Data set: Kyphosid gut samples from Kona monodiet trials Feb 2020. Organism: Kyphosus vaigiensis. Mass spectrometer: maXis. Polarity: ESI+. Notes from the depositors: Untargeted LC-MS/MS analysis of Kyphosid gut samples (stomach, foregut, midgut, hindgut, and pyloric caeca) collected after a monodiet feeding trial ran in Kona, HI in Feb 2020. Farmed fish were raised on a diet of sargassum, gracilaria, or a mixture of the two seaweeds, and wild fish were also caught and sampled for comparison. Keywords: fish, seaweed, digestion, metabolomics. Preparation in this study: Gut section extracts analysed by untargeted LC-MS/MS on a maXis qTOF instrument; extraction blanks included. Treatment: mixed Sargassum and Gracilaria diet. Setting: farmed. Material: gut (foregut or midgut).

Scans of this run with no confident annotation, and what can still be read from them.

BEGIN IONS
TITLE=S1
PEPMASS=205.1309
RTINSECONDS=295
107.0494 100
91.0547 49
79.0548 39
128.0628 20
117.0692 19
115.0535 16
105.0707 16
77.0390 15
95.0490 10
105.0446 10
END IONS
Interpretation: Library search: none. Formula: undetermined. By mass alone: 95.0490 C6H7O+.

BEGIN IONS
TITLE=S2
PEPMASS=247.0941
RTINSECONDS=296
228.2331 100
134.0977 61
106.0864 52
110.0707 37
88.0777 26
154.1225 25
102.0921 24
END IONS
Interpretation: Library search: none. Formula: undetermined. By mass alone: 106.0864 C4H12NO2+.

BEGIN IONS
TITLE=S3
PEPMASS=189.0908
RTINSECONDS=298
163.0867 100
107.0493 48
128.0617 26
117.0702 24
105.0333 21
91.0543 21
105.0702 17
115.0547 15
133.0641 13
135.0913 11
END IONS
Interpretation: Best ion formula, uncertain: C12H13O2+.
Peaks: 91.0543: C7H7+ (loss of C5H6O2); 105.0333: C7H5O+ (loss of C5H8O); 105.0702: C8H9+ (loss of C4H4O2); 107.0493: C7H7O+ (loss of C5H6O); 115.0547: C9H7+ (loss of C3H6O2); 117.0702: C9H9+ (loss of C3H4O2); 128.0617: C10H8+•; 133.0641: C9H9O+ (loss of C3H4O)

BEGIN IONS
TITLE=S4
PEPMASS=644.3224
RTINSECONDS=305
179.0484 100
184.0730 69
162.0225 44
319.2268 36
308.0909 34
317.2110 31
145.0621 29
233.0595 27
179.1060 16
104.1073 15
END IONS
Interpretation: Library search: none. Formula: undetermined. By mass alone: 104.1073 C5H14NO+.

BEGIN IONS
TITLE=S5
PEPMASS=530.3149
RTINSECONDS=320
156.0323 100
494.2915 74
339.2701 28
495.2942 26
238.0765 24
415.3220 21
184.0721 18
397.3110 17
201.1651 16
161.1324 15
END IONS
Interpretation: Likely formula C27H47NO7S ([M+H]+, ion C27H48NO7S+).

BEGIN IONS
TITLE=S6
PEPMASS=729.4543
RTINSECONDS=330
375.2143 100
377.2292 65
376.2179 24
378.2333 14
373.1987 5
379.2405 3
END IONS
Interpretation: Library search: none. Formula candidates: C40H66NaO10+ (96% of fragment height).

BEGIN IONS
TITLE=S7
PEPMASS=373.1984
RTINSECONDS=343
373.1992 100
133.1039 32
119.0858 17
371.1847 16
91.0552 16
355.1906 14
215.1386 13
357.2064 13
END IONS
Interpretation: Likely formula C20H30O5 ([M+Na]+, ion C20H30NaO5+).

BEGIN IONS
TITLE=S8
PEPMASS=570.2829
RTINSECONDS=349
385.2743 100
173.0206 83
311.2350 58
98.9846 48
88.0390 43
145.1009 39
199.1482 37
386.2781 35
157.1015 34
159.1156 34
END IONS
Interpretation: Likely the lipid LPS 22:6 (C28H44NO9P, [M+H]+).
Peaks: 88.0390: C3H6NO2+; 98.9846: H4O4P+; 145.1009: C11H13+; 157.1015: C12H13+; 173.0206: C3H10O6P+; 199.1482: C15H19+; 311.2350: C15H36O4P+; 385.2743: C25H37O3+
